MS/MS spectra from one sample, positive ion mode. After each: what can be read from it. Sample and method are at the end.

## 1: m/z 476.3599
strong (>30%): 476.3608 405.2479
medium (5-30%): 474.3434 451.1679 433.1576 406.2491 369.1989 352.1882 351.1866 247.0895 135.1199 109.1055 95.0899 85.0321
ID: Tentative composition C25H50NO7+. Much of the strong signal is not assigned to this ion. Eluted at 4.4 min.

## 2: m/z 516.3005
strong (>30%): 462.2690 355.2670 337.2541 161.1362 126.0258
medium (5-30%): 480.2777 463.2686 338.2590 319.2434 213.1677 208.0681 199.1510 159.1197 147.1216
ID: Neutral losses: 2 H2O to 480.2777, 3 H2O to 462.2690. Ion formula C26H46NO7S+; adduct and structure open. Class: Steroids and steroid derivatives. Estimated probability 1.00. Eluted at 4.3 min.

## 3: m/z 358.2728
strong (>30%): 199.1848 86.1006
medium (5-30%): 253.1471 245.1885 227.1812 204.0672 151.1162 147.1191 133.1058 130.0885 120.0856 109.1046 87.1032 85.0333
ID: Tentative composition C18H36N3O4+. Much of the strong signal is not assigned to this ion. Eluted at 3.8 min.

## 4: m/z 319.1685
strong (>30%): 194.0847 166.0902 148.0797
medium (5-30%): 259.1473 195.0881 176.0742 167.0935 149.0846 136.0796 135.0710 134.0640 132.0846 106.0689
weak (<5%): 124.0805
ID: Ion formula C17H23N2O4+; adduct and structure open. This scan alone may not settle the call. Much of the strong signal is not assigned to this ion. Eluted at 4.1 min.

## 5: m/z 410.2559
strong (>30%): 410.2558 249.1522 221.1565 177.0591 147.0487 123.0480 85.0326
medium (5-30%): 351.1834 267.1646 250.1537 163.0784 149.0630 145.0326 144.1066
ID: Neutral losses: C3H9N to 351.1834. Tentative composition C22H36NO6+. Eluted at 4.4 min.

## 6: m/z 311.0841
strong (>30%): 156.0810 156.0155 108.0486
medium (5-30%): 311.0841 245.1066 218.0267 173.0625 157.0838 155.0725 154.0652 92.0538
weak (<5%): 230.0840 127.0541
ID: Likely Sulfadimethoxine, COc1cc(NS(=O)(=O)c2ccc(N)cc2)nc(OC)n1 (C12H14N4O4S, [M+H]+). Class: Benzene and substituted derivatives. Estimated probability 0.79. Eluted at 4.2 min.
Possible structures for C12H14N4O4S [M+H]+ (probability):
0.79 Sulfadimethoxine, COc1cc(NS(=O)(=O)c2ccc(N)cc2)nc(OC)n1
0.09 sulphamoprine, COc1cc(OC)nc(NS(=O)(=O)c2ccc(N)cc2)n1
0.05 Sulfadoxine, COc1ncnc(NS(=O)(=O)c2ccc(N)cc2)c1OC
0.07 none of these

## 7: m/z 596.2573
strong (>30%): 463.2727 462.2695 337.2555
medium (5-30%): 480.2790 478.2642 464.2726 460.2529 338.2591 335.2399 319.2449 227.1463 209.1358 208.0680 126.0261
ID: Tentatively 3-Sulfocholyltaurine, CC(CCC(=O)NCCS(=O)(=O)O)C1CCC2C3C(O)CC4CC(OS(=O)(=O)O)CCC4(C)C3CC(O)C12C or a related isomer (C26H45NO10S2, [M+H]+). Class: Steroids and steroid derivatives. Estimated probability 0.52. Eluted at 4.2 min.
Possible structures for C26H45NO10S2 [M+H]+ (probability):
0.40 3-Sulfocholyltaurine, CC(CCC(=O)NCCS(=O)(=O)O)C1CCC2C3C(O)CC4CC(OS(=O)(=O)O)CCC4(C)C3CC(O)C12C
0.13 CC(CCC(=O)NCCS(=O)(=O)O)C1CCC2C3C(OS(=O)(=O)O)CC4CC(O)CCC4(C)C3CC(O)C12C
0.06 CC(CCC(=O)NCCS(=O)(=O)O)C1CCC2C3C(OS(=O)(=O)O)C(O)C4CC(O)CCC4(C)C3CCC12C
0.41 none of these

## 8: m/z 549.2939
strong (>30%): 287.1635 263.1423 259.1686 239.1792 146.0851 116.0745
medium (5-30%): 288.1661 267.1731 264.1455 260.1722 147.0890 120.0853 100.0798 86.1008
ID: Tentative composition C27H41N4O8+. Estimated probability 0.63. Eluted at 3.8 min.

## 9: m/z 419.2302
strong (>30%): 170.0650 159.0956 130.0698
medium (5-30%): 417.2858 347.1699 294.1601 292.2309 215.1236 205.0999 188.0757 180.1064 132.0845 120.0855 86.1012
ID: Peaks explained: 294.1601 C18H20N3O+, 292.2309 C18H30NO2+. C21H31N4O5+; most likely C21H30N4O5 as [M+H]+. No structure assigned. Much of the strong signal is not assigned to this ion. Eluted at 3.9 min.

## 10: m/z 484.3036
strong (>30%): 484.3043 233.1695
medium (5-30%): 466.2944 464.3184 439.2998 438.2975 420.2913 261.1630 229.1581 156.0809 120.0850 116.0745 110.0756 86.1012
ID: Neutral losses: H2O to 466.2944, CH2O2 to 438.2975. Formula: undetermined. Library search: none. Eluted at 4.1 min.

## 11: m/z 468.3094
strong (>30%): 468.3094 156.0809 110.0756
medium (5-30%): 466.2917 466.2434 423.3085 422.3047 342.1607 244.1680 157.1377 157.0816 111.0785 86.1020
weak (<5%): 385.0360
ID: Neutral losses: CH2O2 to 422.3047. C24H42N3O6+; most likely C24H41N3O6 as [M+H]+. No structure assigned. This scan alone may not settle the call. Estimated probability 0.74. Eluted at 4.4 min.

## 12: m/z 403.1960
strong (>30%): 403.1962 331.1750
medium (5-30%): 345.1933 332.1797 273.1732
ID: C17H32NaO9+; most likely C17H32O9 as [M+Na]+. No structure assigned. Class: Carboxylic acids and derivatives. Estimated probability 0.81. Eluted at 4.3 min.
Possible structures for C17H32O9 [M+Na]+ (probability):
0.21 C=CCOCCOCCOCCOCCOCCOCCOCC(=O)O
0.13 C=COCCOCCOCCOCCOCCOCCOCCC(=O)O
0.04 C=CC(=O)OCCOCCOCCOCCOCCOCCOCCO
0.62 none of these

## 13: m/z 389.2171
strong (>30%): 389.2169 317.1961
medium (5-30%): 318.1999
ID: Tentative composition C17H34NaO8+. Estimated probability 0.80. Eluted at 4.2 min.
Possible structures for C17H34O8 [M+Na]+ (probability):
0.37 CCCCOCCOCCOCCOCCOCCOCCC(=O)O
0.63 none of these

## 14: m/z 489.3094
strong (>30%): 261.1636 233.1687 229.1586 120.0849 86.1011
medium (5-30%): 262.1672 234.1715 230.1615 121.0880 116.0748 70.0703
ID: C26H41N4O5+; most likely C26H40N4O5 as [M+H]+. No structure assigned. Much of the strong signal is not assigned to this ion. Eluted at 4.1 min.

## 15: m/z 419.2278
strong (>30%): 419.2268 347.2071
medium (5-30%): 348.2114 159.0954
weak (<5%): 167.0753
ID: C18H36NaO9+; most likely C18H36O9 as [M+Na]+. No structure assigned. Estimated probability 0.84. Eluted at 4.1 min.
Possible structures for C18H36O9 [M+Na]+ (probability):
0.06 CCCOCCOCCOCCOCCOCCOCCOCCC(=O)O
0.04 O=C(O)CCOCCCOCCCOCCCOCCCOCC(O)CO (in silico)
0.04 CC(C)OCCOCCOCCOCCOCCOCCOCCC(=O)O
0.03 COCCOCCOCCOCCOCCCOCCCOCCC(=O)O (in silico)
0.83 none of these

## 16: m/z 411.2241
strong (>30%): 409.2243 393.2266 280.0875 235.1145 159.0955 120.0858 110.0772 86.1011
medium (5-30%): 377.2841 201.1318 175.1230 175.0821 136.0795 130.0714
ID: Formula: undetermined. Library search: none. Eluted at 3.9 min.

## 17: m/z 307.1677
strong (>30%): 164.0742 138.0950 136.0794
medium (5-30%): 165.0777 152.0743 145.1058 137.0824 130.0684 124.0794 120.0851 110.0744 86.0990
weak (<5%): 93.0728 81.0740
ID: Ion formula C16H23N2O4+; adduct and structure open. This scan alone may not settle the call. Much of the strong signal is not assigned to this ion. Eluted at 3.7 min.

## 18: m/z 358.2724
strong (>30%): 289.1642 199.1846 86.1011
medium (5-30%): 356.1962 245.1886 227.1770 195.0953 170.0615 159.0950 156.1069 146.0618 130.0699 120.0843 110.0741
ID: Tentative composition C18H36N3O4+. This scan alone may not settle the call. Much of the strong signal is not assigned to this ion. Eluted at 3.7 min.

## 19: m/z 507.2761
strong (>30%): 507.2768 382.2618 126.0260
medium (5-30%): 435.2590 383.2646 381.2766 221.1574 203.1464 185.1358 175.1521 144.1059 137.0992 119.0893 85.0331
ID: Main product ions: 435.2590 C20H39N2O6S+, 381.2766 C21H37N2O4+, 221.1574 C11H25O2S+, 203.1464 C11H23OS+. Tentative composition C23H43N2O8S+. Estimated probability 0.51. Eluted at 4.2 min.

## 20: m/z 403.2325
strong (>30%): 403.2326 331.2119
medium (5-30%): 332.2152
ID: C18H36NaO8+; most likely C18H36O8 as [M+Na]+. No structure assigned. Estimated probability 0.85. Eluted at 4.5 min.
Possible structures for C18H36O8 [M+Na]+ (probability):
0.30 CC(O)COC(C)COC(C)COC(C)COC(C)COCCC(=O)O
0.12 CCC(C)COCCOCCOCCOCCOCCOCCC(=O)O
0.03 CC(O)COC(C)COC(C)COC(C)COC(C)COC(C)C(=O)O (in silico)
0.55 none of these

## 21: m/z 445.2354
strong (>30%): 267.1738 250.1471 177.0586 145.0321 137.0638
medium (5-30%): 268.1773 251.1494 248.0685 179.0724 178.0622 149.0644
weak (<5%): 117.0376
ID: Assigned ions: 250.1471 C14H20NO3+, 179.0724 C10H11O3+. Likely JBIR-94, COc1cc(CCC(=O)NCCCCNC(=O)CCc2ccc(O)c(OC)c2)ccc1O (C24H32N2O6, [M+H]+). Estimated probability 0.74. Eluted at 4.2 min.
Possible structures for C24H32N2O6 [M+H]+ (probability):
0.74 JBIR-94, COc1cc(CCC(=O)NCCCCNC(=O)CCc2ccc(O)c(OC)c2)ccc1O
0.26 none of these

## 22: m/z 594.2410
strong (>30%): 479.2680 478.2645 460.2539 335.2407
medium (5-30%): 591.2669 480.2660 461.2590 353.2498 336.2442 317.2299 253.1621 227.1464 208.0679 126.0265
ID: C26H44NO10S2+; most likely C26H43NO10S2 as [M+H]+. No structure assigned. Class: Steroids and steroid derivatives. Estimated probability 0.86. Eluted at 4.2 min.
Possible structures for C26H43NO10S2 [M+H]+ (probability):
0.04 CC(CCC(=O)NCCS(=O)(=O)O)C1CCC2C3C(=O)CC4CC(OS(=O)(=O)O)CCC4(C)C3CC(O)C12C (in silico)
0.03 CC(CCC(=O)NCCS(=O)(=O)O)C1CCC2C3C(OS(=O)(=O)O)CC4CC(=O)CCC4(C)C3CC(O)C12C (in silico)
0.03 CC(CCC(=O)NCCS(=O)(=O)O)C1CCC2C3C(O)CC4CC(=O)CCC4(C)C3CC(OS(=O)(=O)O)C12C (in silico)
0.90 none of these

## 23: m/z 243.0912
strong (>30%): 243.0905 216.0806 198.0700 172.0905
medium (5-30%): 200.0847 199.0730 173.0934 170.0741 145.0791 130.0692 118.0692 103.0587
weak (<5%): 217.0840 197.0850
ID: Neutral losses: HCN to 216.0806, CH3NO to 198.0700. Tentative composition C12H11N4O2+. This scan alone may not settle the call. Much of the strong signal is not assigned to this ion. Eluted at 3.8 min.

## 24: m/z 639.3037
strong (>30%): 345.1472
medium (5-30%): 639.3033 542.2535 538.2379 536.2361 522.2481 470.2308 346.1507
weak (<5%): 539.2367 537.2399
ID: C33H43N4O9+; most likely C33H42N4O9 as [M+H]+. No structure assigned. Class: Tetrapyrroles and derivatives. This scan alone may not settle the call. Estimated probability 0.71. Eluted at 4.3 min.

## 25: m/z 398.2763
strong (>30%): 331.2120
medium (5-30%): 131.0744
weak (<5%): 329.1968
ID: C18H40NO8+; most likely C18H36O8 as [M+NH4]+. No structure assigned. This ion alone may not settle the call. Estimated probability 0.78. Eluted at 4.5 min.

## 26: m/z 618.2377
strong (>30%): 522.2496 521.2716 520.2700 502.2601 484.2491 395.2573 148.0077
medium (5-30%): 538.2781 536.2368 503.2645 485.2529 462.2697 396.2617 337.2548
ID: Ion formula C26H45NNaO10S2+; adduct and structure open. Class: Steroids and steroid derivatives. Estimated probability 0.99. Eluted at 4.3 min.

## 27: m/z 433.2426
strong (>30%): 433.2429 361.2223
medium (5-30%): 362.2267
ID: C19H38NaO9+; most likely C19H38O9 as [M+Na]+. No structure assigned. Estimated probability 0.72. Eluted at 4.3 min.
Possible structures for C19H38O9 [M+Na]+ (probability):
0.23 CCCCOCCOCCOCCOCCOCCOCCOCCC(=O)O
0.77 none of these

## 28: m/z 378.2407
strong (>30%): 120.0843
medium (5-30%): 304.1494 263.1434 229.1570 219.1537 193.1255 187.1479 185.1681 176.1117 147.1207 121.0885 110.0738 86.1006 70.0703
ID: Tentative composition C20H32N3O4+. Much of the strong signal is not assigned to this ion. Eluted at 3.7 min.

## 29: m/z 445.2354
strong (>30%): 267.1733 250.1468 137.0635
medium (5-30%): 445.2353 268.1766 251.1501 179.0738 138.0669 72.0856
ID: Main product ions: 267.1733 C14H23N2O3+, 250.1468 C14H20NO3+. [M+H]+ of C24H32N2O6; best candidate, uncertain: JBIR-94, COc1cc(CCC(=O)NCCCCNC(=O)CCc2ccc(O)c(OC)c2)ccc1O. Class: Phenols. Estimated probability 0.69. Eluted at 4.0 min.
Possible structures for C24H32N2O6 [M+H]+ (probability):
0.69 JBIR-94, COc1cc(CCC(=O)NCCCCNC(=O)CCc2ccc(O)c(OC)c2)ccc1O
0.31 none of these

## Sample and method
Species: Mus musculus
Mass spectrometer: impact
Preparation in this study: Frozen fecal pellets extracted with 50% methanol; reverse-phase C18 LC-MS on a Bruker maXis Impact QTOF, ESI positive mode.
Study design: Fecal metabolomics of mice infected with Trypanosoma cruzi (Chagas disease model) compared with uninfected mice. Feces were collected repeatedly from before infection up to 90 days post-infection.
Method: LC-MS C18 positive ESI, maXis Impact
Latitude and longitude as deposited: 32.84 N, 117.26 W
Time: day 3 post-infection
Infection phase: post
Material: feces
Extract: 50% methanol
Treatment: Trypanosoma cruzi infection (CL+Luc)
Health: Chagas disease (infected)
